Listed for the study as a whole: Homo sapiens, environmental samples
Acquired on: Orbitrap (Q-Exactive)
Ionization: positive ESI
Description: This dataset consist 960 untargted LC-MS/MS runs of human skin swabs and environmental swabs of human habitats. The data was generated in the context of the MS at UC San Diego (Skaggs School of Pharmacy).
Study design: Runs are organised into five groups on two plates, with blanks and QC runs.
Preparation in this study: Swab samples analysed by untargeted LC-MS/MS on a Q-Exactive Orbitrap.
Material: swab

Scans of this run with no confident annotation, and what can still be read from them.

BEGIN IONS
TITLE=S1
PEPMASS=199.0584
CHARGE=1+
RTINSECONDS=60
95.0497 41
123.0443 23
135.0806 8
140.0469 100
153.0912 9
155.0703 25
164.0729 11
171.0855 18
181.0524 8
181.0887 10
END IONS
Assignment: By mass alone: 155.0703 C8H11O3+. No confident formula. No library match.

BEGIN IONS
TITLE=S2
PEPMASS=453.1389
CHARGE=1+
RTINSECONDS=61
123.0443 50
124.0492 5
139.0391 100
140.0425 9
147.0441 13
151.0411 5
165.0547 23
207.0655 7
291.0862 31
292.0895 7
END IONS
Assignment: Tentatively Catechin 7-O-glucopyranoside, OCC1OC(Oc2cc(O)c3c(c2)OC(c2ccc(O)c(O)c2)C(O)C3)C(O)C(O)C1O or a related isomer (C21H24O11, [M+H]+).
Candidates for C21H24O11 [M+H]+, with the chance of each: Catechin 7-O-glucopyranoside, OCC1OC(Oc2cc(O)c3c(c2)OC(c2ccc(O)c(O)c2)C(O)C3)C(O)C(O)C1O 0.50; Catechin-5-O-glucoside, OCC1OC(Oc2cc(O)cc3c2CC(O)C(c2ccc(O)c(O)c2)O3)C(O)C(O)C1O 0.17; Catechin 4'-O-glucopyranoside, OCC1OC(Oc2ccc(C3Oc4cc(O)cc(O)c4CC3O)cc2O)C(O)C(O)C1O 0.07; Catechin 3'-glucoside, OCC1OC(Oc2cc(C3Oc4cc(O)cc(O)c4CC3O)ccc2O)C(O)C(O)C1O 0.05; not listed 0.21
Assigned peaks: 291.0862 C15H15O6+; 207.0655 C11H11O4+; 165.0547 C9H9O3+; 147.0441 C9H7O2+; 139.0391 C7H7O3+; 123.0443 C7H7O2+

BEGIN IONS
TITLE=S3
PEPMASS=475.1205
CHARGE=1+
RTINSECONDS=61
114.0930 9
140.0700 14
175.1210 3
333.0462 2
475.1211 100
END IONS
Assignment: The ion is C21H24NaO11+. This ion alone may not settle the call.

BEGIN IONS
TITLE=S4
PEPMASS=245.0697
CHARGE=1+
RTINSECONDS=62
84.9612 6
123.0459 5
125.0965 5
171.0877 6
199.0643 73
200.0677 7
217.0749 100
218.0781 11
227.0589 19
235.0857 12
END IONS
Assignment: Likely metal adduct ion.

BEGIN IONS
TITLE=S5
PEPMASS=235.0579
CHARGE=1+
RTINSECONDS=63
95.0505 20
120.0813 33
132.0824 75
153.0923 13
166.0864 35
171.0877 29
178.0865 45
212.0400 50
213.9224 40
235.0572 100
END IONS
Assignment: By mass alone: 171.0877 C6H11N4O2+. No confident formula. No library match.

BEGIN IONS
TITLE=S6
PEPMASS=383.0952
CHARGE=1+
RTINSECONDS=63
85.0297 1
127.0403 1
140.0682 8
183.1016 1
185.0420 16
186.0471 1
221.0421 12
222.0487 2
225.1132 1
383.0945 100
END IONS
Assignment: [M+Na]+ of C15H20O10; probably COc1cc(C(=O)OC2OC(CO)C(O)C(O)C2O)cc(O)c1OC or a near isomer.
Candidates for C15H20O10 [M+Na]+, with the chance of each: Benzoic acid + 1O, 2MeO, O-Hex, COc1cc(C(=O)OC2OC(CO)C(O)C(O)C2O)cc(OC)c1O 0.11; Glucosyringic acid, COc1cc(C(=O)O)cc(OC)c1OC1OC(CO)C(O)C(O)C1O 0.10; COc1cc(C(=O)OC2OC(CO)C(O)C(O)C2O)cc(O)c1OC 0.06; not listed 0.73
Assigned peaks: 383.0945 precursor; 225.1132 C12H17O4+; 221.0421 C9H10NaO5+; 185.0420 C6H10NaO5+; 183.1016 C10H15O3+

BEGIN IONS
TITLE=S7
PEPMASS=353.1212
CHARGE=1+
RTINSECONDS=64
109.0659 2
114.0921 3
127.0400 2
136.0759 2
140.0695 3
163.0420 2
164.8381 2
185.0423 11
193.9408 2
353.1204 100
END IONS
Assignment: Ion formula probably C15H22NaO8+. This scan alone may not settle the call.

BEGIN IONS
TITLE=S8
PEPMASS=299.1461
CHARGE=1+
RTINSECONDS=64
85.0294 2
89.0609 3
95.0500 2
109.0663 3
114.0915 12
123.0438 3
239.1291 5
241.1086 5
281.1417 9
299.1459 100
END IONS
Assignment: Ion formula probably C13H24NaO6+. This scan alone may not settle the call.

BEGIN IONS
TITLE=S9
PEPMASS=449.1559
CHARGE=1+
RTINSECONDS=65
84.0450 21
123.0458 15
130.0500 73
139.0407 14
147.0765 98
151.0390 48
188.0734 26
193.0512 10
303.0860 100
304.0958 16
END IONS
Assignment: Ion C21H25N2O9+, likely [M+H]+ of C21H24N2O9; structure open.
Candidates for C21H24N2O9 [M+H]+, with the chance of each: NC(=O)CCC(NCc1c(O)cc(O)c2c1OC(c1ccc(O)c(O)c1)C(O)C2)C(=O)O (in silico) 0.15; not listed 0.85
Assigned peaks: 304.0958 C19H14NO3+; 303.0860 C16H15O6+; 151.0390 C8H7O3+; 147.0765 C5H11N2O3+; 130.0500 C5H8NO3+; 84.0450 C4H6NO+

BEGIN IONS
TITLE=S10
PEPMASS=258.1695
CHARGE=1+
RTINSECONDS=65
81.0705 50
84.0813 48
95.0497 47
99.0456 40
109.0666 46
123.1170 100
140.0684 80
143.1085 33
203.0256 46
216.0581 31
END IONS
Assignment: By mass alone: 123.1170 C9H15+, 95.0497 C6H7O+, 84.0813 C5H10N+, 81.0705 C6H9+. Often a marker: 84.0813 (lysine or pipecolate immonium); isomers are possible. No confident formula. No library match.

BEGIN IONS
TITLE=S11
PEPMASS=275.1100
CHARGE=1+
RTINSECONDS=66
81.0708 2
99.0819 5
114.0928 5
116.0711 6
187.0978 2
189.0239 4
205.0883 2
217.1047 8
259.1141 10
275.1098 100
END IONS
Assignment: By mass alone: 116.0711 C5H10NO2+. No confident formula. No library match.

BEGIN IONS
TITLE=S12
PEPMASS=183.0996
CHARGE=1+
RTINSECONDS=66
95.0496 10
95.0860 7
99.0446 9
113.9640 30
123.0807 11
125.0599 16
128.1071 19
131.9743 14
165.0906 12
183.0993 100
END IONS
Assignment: By mass alone: 125.0599 C7H9O2+. No confident formula. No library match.

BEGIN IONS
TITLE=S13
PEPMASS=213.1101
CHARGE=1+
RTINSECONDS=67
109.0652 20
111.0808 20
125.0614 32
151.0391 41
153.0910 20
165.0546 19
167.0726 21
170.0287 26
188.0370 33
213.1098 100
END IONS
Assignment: Ion formula probably C9H18NaO4+. Some main peaks are unassigned, so the spectrum may be mixed.

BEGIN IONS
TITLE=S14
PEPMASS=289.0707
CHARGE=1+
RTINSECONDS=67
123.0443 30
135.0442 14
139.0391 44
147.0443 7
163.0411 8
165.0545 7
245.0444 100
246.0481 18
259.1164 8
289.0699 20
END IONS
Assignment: Ion C15H13O6+, likely [M+H]+ of C15H12O6; structure open. This scan alone may not settle the call.
Candidates for C15H12O6 [M+H]+, with the chance of each: 2-(3,4-dihydroxyphenyl)-2H-chromene-3,5,7-triol, OC1=Cc2c(O)cc(O)cc2OC1c1ccc(O)c(O)c1 0.11; Oc1ccc2c(c1)OC1c3c(O)cc(O)cc3OC2C1O 0.05; 2-(2,6-dihydroxyphenyl)-5,7-dihydroxy-4H-chromen-3-one, O=C1Cc2c(O)cc(O)cc2OC1c1c(O)cccc1O 0.04; not listed 0.80
Assigned peaks: 289.0699 precursor; 245.0444 C13H9O5+ (C2H4O lost); 165.0545 C9H9O3+; 147.0443 C9H7O2+; 139.0391 C7H7O3+; 135.0442 C8H7O2+; 123.0443 C7H7O2+

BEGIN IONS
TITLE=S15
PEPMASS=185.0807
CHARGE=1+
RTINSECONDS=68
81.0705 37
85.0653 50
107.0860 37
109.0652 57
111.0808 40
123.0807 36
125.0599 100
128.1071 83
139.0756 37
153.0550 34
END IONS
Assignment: Ion C9H13O4+, likely [M+H]+ of C9H12O4; structure open.
Assigned peaks: 153.0550 C8H9O3+ (CH4O lost); 139.0756 C8H11O2+ (CH2O2 lost); 125.0599 C7H9O2+ (C2H4O2 lost); 111.0808 C7H11O+ (C2H2O3 lost); 109.0652 C7H9O+ (C2H4O3 lost); 107.0860 C8H11+ (CH2O4 lost); 85.0653 C5H9O+; 81.0705 C6H9+

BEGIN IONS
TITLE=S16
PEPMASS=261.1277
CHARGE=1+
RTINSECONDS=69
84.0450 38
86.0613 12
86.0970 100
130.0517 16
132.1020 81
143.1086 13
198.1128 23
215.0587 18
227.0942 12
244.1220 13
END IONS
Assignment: By mass alone: 132.1020 C6H14NO2+, 86.0970 C5H12N+, 84.0450 C4H6NO+. Often a marker: 86.0970 (leucine or isoleucine immonium), 84.0450 (glutamate or glutamine fragment); isomers are possible. Candidate ion formulas, none certain: C11H21N2O3S+ 0.21. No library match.

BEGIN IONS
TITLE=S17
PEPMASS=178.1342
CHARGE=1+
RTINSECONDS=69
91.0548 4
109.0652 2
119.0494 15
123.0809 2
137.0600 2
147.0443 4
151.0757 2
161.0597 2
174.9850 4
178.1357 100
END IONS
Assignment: By mass alone: 109.0652 C7H9O+, 91.0548 C7H7+. Often a marker: 91.0548 (benzyl or tropylium); isomers are possible. No confident formula. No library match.

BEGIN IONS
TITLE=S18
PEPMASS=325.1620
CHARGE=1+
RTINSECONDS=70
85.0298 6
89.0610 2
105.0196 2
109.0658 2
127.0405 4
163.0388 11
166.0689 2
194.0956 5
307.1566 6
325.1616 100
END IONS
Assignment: Ion formula probably C15H26NaO6+. This scan alone may not settle the call.

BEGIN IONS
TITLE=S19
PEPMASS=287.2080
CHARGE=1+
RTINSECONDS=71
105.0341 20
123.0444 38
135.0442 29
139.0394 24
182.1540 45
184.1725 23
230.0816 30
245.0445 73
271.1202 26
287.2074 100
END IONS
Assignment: No confident formula. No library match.

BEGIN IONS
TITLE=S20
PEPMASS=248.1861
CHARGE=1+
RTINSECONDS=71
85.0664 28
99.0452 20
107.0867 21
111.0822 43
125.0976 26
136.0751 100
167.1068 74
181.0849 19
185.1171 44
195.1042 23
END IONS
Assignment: Ion formula probably C12H26NO4+.

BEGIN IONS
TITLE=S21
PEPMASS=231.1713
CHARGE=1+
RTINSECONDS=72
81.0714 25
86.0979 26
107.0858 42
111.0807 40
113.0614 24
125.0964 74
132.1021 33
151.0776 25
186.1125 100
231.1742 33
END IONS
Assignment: Ion formula probably C11H23N2O3+. This scan alone may not settle the call.
Assigned peaks: 186.1125 C9H16NO3+ (C2H7N lost); 132.1021 C6H14NO2+ (C5H9NO lost); 111.0807 C7H11O+; 107.0858 C8H11+

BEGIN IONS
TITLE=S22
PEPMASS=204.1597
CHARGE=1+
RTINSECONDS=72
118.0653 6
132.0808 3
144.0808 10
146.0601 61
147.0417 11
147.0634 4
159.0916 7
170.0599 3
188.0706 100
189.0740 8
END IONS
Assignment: Ion formula probably C10H22NO3+. This scan alone may not settle the call. Some main peaks are unassigned, so the spectrum may be mixed.

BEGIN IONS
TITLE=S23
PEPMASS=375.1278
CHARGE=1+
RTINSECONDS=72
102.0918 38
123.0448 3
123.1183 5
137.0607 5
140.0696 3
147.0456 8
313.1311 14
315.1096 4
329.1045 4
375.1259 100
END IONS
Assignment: Ion formula probably C14H24NaO10+. This scan alone may not settle the call.

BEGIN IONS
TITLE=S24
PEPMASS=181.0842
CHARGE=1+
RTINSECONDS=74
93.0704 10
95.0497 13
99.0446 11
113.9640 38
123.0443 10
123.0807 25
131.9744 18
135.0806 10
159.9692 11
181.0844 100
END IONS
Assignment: Ion formula probably C8H14NaO3+. The call may need more than this one scan.

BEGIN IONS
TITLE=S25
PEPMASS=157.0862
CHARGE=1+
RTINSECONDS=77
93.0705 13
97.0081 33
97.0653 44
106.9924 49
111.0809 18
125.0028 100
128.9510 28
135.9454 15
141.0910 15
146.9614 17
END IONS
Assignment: Ion C8H13O3+, likely [M+H]+ of C8H12O3; structure open. Some main peaks are unassigned, so the spectrum may be mixed.

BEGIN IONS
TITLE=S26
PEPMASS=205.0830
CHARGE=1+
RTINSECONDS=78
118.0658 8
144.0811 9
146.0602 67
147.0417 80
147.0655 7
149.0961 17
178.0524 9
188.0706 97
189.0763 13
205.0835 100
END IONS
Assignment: Ion formula probably C10H14NaO3+.

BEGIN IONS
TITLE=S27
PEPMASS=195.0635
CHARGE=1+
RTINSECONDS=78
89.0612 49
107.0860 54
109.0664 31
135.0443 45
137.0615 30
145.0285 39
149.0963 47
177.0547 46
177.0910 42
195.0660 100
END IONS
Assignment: No confident formula. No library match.

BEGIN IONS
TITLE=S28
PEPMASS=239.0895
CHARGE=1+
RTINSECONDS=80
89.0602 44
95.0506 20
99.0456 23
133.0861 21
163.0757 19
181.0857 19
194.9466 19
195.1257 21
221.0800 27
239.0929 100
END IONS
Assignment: Precursor loses H2O to 221.0800. By mass alone: 133.0861 C6H13O3+, 89.0602 C4H9O2+. Often a marker: 133.0861 (polyethylene glycol unit), 89.0602 (polyethylene glycol unit); isomers are possible. No confident formula. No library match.

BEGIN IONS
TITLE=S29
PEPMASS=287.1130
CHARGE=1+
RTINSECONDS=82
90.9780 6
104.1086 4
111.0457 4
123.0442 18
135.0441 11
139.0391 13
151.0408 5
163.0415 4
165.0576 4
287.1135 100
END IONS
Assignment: Ion formula probably C13H19O7+. This scan alone may not settle the call.

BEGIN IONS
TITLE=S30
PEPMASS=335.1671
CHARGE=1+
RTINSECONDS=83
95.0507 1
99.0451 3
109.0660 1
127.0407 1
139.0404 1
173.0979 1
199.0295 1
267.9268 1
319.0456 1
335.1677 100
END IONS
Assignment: The ion is C13H28NaO8+. This ion alone may not settle the call.

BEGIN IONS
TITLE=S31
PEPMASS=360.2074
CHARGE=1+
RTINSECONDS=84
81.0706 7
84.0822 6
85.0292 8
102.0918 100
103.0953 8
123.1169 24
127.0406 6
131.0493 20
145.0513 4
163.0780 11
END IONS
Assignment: By mass alone: 123.1169 C9H15+, 102.0918 C5H12NO+, 81.0706 C6H9+. Candidate ion formulas, none certain: C23H26N3O+ 0.39. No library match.

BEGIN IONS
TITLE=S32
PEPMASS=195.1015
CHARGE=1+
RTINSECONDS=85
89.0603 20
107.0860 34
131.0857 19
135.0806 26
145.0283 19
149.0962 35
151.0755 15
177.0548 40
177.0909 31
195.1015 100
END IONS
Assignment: The ion is C11H15O3+.
Assigned peaks: 195.1015 precursor; 177.0909 C11H13O2+ (H2O lost); 151.0755 C9H11O2+ (C2H4O lost); 149.0962 C10H13O+ (CH2O2 lost); 131.0857 C10H11+ (CH2O2 + H2O lost); 107.0860 C8H11+ (C3H4O3 lost)

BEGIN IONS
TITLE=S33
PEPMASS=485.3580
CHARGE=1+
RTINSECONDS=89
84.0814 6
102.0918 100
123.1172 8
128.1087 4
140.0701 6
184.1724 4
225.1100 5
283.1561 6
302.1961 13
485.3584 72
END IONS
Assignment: Likely CC1(C)CC(OC(=O)CCC(=O)OC2CC(C)(C)N(CCO)C(C)(C)C2)CC(C)(C)N1CCO (C26H48N2O6, [M+H]+).
Candidates for C26H48N2O6 [M+H]+, with the chance of each: CC1(C)CC(OC(=O)CCC(=O)OC2CC(C)(C)N(CCO)C(C)(C)C2)CC(C)(C)N1CCO 0.72; CCON1C(C)(C)CC(OC(=O)CCC(=O)OC2CC(C)(C)N(OCC)C(C)(C)C2)CC1(C)C 0.04; not listed 0.24
Assigned peaks: 485.3584 precursor; 302.1961 C15H28NO5+ (piece *OC(=O)CCC(=O)OC1CC(C)(C)N(CCO)C(C)(C)C1); 140.0701 C7H10NO2+; 123.1172 C9H15+; 102.0918 C5H12NO+; 84.0814 C5H10N+ tetrahydropyridinium (piperidine type)

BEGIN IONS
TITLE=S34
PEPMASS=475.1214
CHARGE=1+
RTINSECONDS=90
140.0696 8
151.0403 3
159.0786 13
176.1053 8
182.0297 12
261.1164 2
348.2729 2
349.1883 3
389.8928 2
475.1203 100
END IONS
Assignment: The ion is C21H24NaO11+. This ion alone may not settle the call.
